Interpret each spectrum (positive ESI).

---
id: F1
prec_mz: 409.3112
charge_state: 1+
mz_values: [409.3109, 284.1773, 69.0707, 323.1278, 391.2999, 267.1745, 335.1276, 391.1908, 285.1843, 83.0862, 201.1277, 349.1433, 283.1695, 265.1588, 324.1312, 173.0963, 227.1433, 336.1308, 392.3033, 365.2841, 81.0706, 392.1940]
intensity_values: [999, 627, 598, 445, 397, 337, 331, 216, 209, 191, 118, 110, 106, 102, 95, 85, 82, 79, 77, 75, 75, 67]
Fragments with one fitting formula: 83.0862 C6H11+, 81.0706 C6H9+, 69.0707 C5H9+. No formula scored well. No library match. Retention time: 51.9 min.

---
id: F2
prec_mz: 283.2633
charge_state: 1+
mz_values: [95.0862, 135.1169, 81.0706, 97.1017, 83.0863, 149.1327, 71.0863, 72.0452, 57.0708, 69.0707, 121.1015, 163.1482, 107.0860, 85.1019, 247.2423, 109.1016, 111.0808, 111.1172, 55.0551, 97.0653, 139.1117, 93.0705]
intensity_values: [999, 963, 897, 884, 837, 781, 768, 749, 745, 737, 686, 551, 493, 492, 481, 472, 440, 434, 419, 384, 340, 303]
Fragments with one fitting formula: 111.1172 C8H15+, 111.0808 C7H11O+, 109.1016 C8H13+, 97.1017 C7H13+, 97.0653 C6H9O+, 95.0862 C7H11+, 85.1019 C6H13+, 83.0863 C6H11+, 81.0706 C6H9+, 72.0452 C3H6NO+, 71.0863 C5H11+, 69.0707 C5H9+, 57.0708 C4H9+, 55.0551 C4H7+. No formula scored well. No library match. Retention time: 51.8 min.

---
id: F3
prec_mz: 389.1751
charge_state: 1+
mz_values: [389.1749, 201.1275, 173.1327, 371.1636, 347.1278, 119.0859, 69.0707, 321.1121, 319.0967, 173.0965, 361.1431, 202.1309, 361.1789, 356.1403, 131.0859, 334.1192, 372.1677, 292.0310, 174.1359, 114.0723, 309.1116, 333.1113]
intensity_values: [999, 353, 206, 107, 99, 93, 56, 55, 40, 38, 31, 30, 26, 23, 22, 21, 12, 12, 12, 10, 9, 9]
Fragments with one fitting formula: 173.1327 C13H17+, 131.0859 C10H11+, 119.0859 C9H11+, 69.0707 C5H9+. No formula scored well. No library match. Retention time: 51.8 min.

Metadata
Species: Aspergillus aculeatus
Acquired on: Q Exactive
Title: FAC-MS A terreus
Keywords: FAC-MS
